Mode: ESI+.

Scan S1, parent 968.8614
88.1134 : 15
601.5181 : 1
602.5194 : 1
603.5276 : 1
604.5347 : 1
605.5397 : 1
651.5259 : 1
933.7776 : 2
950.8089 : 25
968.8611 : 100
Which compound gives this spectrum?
Ion formula probably C62H114NO6+. Observed at 620 s.

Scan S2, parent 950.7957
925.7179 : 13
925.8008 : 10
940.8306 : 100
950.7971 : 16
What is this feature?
Ion formula probably C61H106NO6+. What was isolated is the M+2 isotope of that ion. Observed at 605 s.

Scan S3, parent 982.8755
102.1283 : 13
950.8080 : 4
968.6863 : 3
968.8619 : 100 C62H114NO6+
982.8766 : 63 C63H116NO6+ (precursor)
What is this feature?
Ion formula probably C63H116NO6+. A better scan would help confirm this. Estimated probability 0.79. Observed at 621 s.

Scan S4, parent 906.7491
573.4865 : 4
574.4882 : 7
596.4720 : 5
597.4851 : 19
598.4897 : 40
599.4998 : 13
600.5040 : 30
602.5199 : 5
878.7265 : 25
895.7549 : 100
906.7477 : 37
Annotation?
Ion formula probably C58H100NO6+. A better scan would help confirm this. Observed at 598 s.

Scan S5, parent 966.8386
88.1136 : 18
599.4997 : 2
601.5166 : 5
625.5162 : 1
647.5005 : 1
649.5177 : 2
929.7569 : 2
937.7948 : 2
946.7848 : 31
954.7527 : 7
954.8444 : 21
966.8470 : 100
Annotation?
Ion formula probably C62H110NO6+. What was isolated is the M+2 isotope of that ion. Observed at 608 s.

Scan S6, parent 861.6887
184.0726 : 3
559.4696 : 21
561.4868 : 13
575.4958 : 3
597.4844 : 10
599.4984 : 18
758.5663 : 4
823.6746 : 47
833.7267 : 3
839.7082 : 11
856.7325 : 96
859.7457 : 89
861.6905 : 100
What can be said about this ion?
Ion formula C54H94NaO6+; adduct and structure open. This ion alone may not settle the call. Observed at 596 s.

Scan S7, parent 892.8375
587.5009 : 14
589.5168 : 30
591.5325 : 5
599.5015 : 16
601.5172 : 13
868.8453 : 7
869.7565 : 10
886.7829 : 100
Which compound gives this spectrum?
Ion formula probably C56H110NO6+. A better scan would help confirm this. Some main peaks are unassigned, so the spectrum may be mixed. Observed at 625 s.

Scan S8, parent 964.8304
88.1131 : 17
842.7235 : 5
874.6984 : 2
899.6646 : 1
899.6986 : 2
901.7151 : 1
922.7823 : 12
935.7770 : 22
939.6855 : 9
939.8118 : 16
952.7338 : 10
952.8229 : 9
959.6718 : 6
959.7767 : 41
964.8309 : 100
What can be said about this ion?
Ion formula probably C62H110NO6+. Observed at 595 s.

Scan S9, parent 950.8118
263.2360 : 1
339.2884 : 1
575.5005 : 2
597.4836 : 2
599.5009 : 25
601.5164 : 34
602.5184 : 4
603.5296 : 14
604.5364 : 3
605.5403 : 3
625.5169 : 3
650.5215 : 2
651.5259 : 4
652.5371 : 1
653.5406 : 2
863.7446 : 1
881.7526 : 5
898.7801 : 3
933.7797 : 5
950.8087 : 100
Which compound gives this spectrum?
No formula scored well. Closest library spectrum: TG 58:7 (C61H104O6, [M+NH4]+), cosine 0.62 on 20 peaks; too weak to name it. Observed at 620 s.

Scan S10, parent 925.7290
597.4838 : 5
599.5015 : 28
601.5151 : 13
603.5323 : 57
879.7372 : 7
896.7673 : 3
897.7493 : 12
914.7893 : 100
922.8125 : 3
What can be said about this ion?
Ion formula probably C59H98NaO6+. A better scan would help confirm this. Observed at 605 s.

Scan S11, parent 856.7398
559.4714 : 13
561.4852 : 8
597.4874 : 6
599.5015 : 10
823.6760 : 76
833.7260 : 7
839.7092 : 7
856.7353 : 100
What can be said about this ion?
Ion formula C54H98NO6+; adduct and structure open. Observed at 596 s.

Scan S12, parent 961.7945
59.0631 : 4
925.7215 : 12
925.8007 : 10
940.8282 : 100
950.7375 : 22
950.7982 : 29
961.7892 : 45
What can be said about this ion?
Ion formula C61H105N2O6+; adduct and structure open. This ion alone may not settle the call. Some main peaks are unassigned, so the spectrum may be mixed. Observed at 606 s.

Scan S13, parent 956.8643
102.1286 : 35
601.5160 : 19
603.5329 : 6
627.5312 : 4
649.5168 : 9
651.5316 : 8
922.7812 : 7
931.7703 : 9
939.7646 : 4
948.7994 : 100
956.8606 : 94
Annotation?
Ion formula C61H114NO6+; adduct and structure open. Observed at 618 s.

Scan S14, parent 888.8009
88.1137 : 16
551.5014 : 28 C35H67O4+
573.4848 : 4
575.5034 : 45 C37H67O4+
577.5176 : 78 C37H69O4+
589.4784 : 5
601.5182 : 47 C39H69O4+
603.5320 : 18 C39H71O4+
615.4966 : 4
823.6749 : 7
845.7228 : 5
856.7366 : 18
859.7428 : 15
861.6897 : 38
862.6978 : 100
871.7321 : 24
Identity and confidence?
Ion formula C56H106NO6+; adduct and structure open. Estimated probability 1.00. Observed at 597 s.

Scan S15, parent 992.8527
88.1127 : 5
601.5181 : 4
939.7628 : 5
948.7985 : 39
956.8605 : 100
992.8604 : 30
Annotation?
Ion formula probably C64H112NO6+. What was isolated is the M+2 isotope of that ion. Observed at 618 s.

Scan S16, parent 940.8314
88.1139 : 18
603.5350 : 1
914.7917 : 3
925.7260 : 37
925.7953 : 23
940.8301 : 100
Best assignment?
Ion formula C60H110NO6+; adduct and structure open. A better scan would help confirm this. Observed at 605 s.

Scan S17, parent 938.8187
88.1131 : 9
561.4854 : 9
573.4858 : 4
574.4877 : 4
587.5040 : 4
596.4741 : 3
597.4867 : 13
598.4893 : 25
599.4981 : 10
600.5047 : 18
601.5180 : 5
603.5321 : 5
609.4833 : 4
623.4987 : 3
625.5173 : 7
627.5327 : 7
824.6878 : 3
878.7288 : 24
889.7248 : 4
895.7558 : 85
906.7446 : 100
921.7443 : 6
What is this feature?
Ion formula probably C60H108NO6+. Observed at 598 s.

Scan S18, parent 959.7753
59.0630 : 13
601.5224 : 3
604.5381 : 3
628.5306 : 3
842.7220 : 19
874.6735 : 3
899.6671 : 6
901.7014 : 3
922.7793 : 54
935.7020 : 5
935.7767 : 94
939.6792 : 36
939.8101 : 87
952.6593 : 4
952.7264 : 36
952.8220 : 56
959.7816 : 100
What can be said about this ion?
Ion formula probably C61H103N2O6+. This ion alone may not settle the call. Observed at 595 s.

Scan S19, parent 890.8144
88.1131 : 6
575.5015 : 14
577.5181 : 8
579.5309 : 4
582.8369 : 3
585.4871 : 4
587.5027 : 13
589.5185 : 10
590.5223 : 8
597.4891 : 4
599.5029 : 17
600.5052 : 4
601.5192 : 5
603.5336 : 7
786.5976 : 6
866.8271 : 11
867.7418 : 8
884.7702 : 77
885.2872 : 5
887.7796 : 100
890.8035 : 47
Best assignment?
Ion formula probably C56H108NO6+. A better scan would help confirm this. Some main peaks are unassigned, so the spectrum may be mixed. Observed at 615 s.

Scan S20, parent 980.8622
102.1288 : 8
946.7827 : 14
954.7496 : 4
954.8448 : 9 C61H112NO6+
963.7272 : 5
966.8459 : 100 C62H112NO6+
980.8617 : 28 C63H114NO6+ (precursor)
Best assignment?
Ion formula probably C63H114NO6+. A better scan would help confirm this. Estimated probability 0.73. Observed at 608 s.

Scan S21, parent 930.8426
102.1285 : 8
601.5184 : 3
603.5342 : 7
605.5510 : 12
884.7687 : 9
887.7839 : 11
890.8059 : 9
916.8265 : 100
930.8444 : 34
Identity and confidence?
Ion formula C59H112NO6+; adduct and structure open. A better scan would help confirm this. Observed at 615 s.

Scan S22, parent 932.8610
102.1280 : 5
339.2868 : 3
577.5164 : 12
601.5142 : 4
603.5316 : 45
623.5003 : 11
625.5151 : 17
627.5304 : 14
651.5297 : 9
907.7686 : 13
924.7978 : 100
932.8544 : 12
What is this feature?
Ion formula C59H114NO6+; adduct and structure open. Some main peaks are unassigned, so the spectrum may be mixed. Observed at 627 s.

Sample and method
Organism or sample type: Homo sapiens
Material: plasma
Study: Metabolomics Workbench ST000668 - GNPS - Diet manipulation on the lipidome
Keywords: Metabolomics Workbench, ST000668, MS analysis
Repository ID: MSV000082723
